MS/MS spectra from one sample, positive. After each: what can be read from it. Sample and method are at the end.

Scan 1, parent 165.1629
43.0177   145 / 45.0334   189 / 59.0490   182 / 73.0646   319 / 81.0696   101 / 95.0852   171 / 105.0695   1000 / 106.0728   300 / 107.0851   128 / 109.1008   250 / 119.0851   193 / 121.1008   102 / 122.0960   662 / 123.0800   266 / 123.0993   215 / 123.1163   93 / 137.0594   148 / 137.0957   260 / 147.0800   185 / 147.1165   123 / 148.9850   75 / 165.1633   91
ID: Ion formula probably C12H21+. Much of the strong signal is not assigned to this ion. It comes off at 464 s.

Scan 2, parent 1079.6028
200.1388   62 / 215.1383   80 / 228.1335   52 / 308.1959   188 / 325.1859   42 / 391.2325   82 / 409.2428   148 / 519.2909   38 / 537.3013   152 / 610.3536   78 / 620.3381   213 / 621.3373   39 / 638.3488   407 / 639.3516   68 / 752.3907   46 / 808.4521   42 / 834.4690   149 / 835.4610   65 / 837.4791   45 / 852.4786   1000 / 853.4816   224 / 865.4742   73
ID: [M+H]+ of C49H82N12O15; a weak lead is CCC(C)C(NC(=O)C(N)CC(N)=O)C(=O)N1CCCC1C(=O)N1CCCC1C(=O)NC(CC(C)C)C(=O)NC(C(=O)NC(CCC(N)=O)C(=O)NC(C(=O)N1CCCC1C(=O)NC(C(=O)O)C(C)C)C(C)O)C(C)O or something close to it. Class: Polypeptides. It comes off at 469 s.
Structure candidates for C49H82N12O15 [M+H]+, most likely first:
CCC(C)C(NC(=O)C(N)CC(N)=O)C(=O)N1CCCC1C(=O)N1CCCC1C(=O)NC(CC(C)C)C(=O)NC(C(=O)NC(CCC(N)=O)C(=O)NC(C(=O)N1CCCC1C(=O)NC(C(=O)O)C(C)C)C(C)O)C(C)O 23%
other 77%

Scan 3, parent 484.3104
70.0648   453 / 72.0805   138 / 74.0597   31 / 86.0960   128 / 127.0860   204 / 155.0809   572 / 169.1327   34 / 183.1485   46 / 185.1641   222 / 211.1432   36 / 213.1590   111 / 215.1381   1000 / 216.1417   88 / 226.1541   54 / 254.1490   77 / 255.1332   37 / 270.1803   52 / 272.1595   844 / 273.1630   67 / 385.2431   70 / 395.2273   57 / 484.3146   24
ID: [M+H]+ of C23H41N5O6; a weak lead is CC(C)CC(NC(=O)C(N)C(C)C)C(=O)NCC(=O)N1CCCC1C(=O)NC(C(=O)O)C(C)C or something close to it. Class: Polypeptides. It comes off at 479 s.
Structure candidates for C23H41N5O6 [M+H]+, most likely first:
CC(C)CC(NC(=O)C(N)C(C)C)C(=O)NCC(=O)N1CCCC1C(=O)NC(C(=O)O)C(C)C 32%
CCC(C)C(NC(=O)C(N)C(C)C)C(=O)NCC(=O)N1CCCC1C(=O)NC(C(=O)O)C(C)C (in silico) 4%
CCC(C)C(N)C(=O)NC(C(=O)NCC(=O)N1CCCC1C(=O)NC(C(=O)O)C(C)C)C(C)C (in silico) 4%
other 60%

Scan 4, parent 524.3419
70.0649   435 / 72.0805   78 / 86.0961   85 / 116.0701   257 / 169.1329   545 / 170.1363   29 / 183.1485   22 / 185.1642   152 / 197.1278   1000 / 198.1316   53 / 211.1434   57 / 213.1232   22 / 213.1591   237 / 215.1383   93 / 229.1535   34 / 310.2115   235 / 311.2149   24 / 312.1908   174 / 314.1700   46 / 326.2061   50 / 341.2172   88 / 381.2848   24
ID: [M+H]+ of C26H45N5O6; a weak lead is CC(C)CC(NC(=O)C(N)C(C)C)C(=O)N1CCCC1C(=O)NC(C(=O)N1CCCC1C(=O)O)C(C)C or something close to it. Class: Polypeptides. It comes off at 478 s.
Structure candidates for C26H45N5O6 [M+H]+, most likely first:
CC(C)CC(NC(=O)C(N)C(C)C)C(=O)N1CCCC1C(=O)NC(C(=O)N1CCCC1C(=O)O)C(C)C 50%
CCC(C)C(NC(=O)C(N)C(C)C)C(=O)N1CCCC1C(=O)NC(C(=O)N1CCCC1C(=O)O)C(C)C (in silico) 3%
other 47%

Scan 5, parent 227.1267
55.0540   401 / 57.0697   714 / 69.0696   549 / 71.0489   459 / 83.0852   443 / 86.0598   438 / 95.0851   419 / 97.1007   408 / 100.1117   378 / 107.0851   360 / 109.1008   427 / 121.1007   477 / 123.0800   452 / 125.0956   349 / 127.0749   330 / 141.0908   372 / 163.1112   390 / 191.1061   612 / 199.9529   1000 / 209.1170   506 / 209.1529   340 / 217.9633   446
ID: Likely formula C12H18O4 ([M+H]+, ion C12H19O4+). It comes off at 464 s.

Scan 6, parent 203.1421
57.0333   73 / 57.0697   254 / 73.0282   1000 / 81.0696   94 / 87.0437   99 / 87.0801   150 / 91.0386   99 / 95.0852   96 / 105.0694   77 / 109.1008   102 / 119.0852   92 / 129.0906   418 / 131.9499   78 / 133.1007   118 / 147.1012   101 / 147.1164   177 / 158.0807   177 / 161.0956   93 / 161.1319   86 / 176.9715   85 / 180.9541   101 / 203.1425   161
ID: Ion formula C14H19O+; adduct and structure open. Much of the strong signal is not assigned to this ion. It comes off at 457 s.

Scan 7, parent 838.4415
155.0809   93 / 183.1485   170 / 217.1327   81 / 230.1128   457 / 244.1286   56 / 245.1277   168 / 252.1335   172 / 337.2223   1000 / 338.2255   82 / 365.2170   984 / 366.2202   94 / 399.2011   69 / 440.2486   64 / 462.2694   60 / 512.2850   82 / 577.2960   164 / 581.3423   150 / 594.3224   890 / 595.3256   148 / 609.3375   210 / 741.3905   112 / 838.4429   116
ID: [M+H]+ of C41H59N9O10; a weak lead is CCC(C)C(NC(=O)C1CCCN1C(=O)CNC(=O)C1CCCN1C(=O)C(Cc1ccccc1)NC(=O)C1CCCN1)C(=O)N1CCCC1C(=O)NC(CC(N)=O)C(=O)O or something close to it. Class: Peptidomimetics. It comes off at 476 s.
Structure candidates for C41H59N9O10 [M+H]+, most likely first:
CCC(C)C(NC(=O)C1CCCN1C(=O)CNC(=O)C1CCCN1C(=O)C(Cc1ccccc1)NC(=O)C1CCCN1)C(=O)N1CCCC1C(=O)NC(CC(N)=O)C(=O)O 52%
CC(C)CC(NC(=O)C1CCCN1C(=O)CNC(=O)C1CCCN1C(=O)C(Cc1ccccc1)NC(=O)C1CCCN1)C(=O)N1CCCC1C(=O)NC(CC(N)=O)C(=O)O (in silico) 5%
other 43%

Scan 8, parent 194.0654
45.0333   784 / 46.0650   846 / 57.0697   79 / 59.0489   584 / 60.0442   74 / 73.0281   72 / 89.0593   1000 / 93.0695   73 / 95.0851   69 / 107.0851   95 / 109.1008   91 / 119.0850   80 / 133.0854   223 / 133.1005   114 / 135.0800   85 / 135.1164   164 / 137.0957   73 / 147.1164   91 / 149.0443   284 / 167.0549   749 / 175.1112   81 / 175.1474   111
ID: Probably not a sample metabolite as such: magnesium adduct ion, MgC8H12NO3+. It comes off at 462 s.

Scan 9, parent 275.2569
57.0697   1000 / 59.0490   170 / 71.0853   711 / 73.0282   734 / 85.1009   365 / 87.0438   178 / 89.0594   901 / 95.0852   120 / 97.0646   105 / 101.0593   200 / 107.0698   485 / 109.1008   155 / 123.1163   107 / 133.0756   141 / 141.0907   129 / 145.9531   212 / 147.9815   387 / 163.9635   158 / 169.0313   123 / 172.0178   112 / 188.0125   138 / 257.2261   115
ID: Likely formula C16H34O3 ([M+H]+, ion C16H35O3+). This scan alone may not settle the call. It comes off at 467 s.
Structure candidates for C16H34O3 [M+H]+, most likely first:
2-(2-dodecoxyethoxy)ethanol, CCCCCCCCCCCCOCCOCCO 10%
other 90%

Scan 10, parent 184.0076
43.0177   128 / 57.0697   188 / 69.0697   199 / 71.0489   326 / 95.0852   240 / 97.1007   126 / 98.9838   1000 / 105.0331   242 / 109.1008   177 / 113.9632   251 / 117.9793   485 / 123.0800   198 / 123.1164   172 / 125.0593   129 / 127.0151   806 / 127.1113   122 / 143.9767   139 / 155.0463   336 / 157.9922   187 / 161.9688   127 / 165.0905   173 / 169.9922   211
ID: Fragments with one fitting formula: 43.0177 C2H3O+. It comes off at 466 s.

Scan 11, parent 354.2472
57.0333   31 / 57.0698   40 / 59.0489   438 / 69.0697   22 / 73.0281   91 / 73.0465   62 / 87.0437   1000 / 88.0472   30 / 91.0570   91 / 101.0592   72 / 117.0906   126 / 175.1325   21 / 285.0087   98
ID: Ion formula probably C16H36NO7+. It comes off at 463 s.

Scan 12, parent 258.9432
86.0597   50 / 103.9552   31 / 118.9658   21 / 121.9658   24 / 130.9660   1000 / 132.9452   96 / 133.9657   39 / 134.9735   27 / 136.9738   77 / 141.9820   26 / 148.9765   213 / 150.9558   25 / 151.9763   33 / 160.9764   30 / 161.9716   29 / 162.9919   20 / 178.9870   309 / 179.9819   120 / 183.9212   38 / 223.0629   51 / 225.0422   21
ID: Likely inorganic or metal-containing ion. It comes off at 458 s.

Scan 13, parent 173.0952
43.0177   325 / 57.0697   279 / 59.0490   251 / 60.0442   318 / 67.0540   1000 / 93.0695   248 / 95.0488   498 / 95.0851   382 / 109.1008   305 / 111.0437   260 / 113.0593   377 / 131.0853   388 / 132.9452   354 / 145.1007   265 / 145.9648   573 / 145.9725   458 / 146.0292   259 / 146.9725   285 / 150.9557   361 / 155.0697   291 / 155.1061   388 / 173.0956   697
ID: Ion formula probably C12H13O+. It comes off at 463 s.

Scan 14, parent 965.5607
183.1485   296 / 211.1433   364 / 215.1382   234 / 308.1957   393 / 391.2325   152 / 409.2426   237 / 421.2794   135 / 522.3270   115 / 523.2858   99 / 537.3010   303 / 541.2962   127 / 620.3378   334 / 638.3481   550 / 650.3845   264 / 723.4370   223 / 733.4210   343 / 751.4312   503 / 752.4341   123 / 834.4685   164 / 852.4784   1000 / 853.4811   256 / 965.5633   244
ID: Likely formula C45H76N10O13 ([M+H]+, ion C45H77N10O13+). Class: Polypeptides. It comes off at 473 s.
Structure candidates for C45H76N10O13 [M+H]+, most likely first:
CCC(C)C(N)C(=O)N1CCCC1C(=O)N1CCCC1C(=O)NC(CC(C)C)C(=O)NC(C(=O)NC(CCC(N)=O)C(=O)NC(C(=O)N1CCCC1C(=O)NC(C(=O)O)C(C)C)C(C)O)C(C)O 44%
other 56%

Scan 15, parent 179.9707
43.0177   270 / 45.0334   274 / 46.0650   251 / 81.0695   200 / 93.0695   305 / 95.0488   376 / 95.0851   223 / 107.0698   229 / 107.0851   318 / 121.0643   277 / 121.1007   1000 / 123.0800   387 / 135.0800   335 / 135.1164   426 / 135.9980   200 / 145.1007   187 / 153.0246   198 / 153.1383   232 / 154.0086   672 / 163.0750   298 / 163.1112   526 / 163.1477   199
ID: Fragments with one fitting formula: 43.0177 C2H3O+. It comes off at 466 s.

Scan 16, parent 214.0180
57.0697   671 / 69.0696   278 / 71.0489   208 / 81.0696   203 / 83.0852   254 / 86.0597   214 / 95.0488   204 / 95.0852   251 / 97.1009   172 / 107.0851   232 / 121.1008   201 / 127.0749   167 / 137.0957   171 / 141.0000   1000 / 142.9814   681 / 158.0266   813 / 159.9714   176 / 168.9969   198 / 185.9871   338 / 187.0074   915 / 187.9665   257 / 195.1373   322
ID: Neutral losses: HCN to 187.0074, C2H4 to 185.9871, CH3NO to 168.9969. Fragments with one fitting formula: 95.0488 C6H7O+, 71.0489 C4H7O+. It comes off at 466 s.

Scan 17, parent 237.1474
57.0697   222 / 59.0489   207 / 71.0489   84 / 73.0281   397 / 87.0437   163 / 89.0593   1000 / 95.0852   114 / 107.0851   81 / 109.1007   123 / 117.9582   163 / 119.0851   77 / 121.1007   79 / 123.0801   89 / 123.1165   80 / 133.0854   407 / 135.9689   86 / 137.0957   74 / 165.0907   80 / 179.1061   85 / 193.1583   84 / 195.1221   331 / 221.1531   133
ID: Likely formula C14H20O3 ([M+H]+, ion C14H21O3+). It comes off at 464 s.

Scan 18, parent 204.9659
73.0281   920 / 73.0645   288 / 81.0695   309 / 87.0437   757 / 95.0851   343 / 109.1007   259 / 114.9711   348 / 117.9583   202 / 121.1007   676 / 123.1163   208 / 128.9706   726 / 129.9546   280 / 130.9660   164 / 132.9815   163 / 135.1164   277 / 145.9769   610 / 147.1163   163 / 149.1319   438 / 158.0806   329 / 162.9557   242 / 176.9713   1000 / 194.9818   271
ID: Neutral losses: CO to 176.9713, C2H2O to 162.9557, C2H2O3 to 130.9660. It comes off at 465 s.

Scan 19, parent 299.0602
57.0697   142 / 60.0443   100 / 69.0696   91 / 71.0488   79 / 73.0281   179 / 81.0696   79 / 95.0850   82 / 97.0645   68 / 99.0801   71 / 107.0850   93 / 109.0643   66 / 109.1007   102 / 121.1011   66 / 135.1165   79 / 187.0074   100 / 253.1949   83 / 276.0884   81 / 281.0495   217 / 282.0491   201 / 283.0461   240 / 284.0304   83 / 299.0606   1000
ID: Neutral losses: H2O to 281.0495. Fragments with one fitting formula: 73.0281 C3H5O2+, 60.0443 C2H6NO+, 57.0697 C4H9+. It comes off at 464 s.

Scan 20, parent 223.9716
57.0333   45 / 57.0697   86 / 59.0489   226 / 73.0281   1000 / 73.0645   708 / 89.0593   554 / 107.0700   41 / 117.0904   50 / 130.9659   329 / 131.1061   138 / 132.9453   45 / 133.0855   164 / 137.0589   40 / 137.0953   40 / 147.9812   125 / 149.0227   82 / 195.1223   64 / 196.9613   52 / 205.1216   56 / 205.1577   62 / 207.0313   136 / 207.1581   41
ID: Not annotated. It comes off at 458 s.

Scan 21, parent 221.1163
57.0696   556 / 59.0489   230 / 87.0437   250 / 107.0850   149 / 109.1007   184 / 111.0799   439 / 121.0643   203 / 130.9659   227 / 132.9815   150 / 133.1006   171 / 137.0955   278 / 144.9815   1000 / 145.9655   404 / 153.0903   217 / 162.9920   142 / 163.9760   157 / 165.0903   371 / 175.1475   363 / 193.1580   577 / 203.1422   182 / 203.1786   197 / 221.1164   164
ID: Likely formula C13H16O3 ([M+H]+, ion C13H17O3+). It comes off at 464 s.

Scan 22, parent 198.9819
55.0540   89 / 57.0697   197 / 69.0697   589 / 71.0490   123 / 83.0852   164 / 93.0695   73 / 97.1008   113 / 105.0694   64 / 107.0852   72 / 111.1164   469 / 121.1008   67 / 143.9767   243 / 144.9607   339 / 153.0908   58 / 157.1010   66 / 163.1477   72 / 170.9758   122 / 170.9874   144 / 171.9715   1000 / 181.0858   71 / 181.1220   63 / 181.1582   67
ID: Neutral losses: HCN to 171.9715, CO to 170.9874. It comes off at 468 s.

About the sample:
Organism: Archangium primigenium
Mass spectrometer: Orbitrap Fusion
Method: Orbitrap Fusion
Data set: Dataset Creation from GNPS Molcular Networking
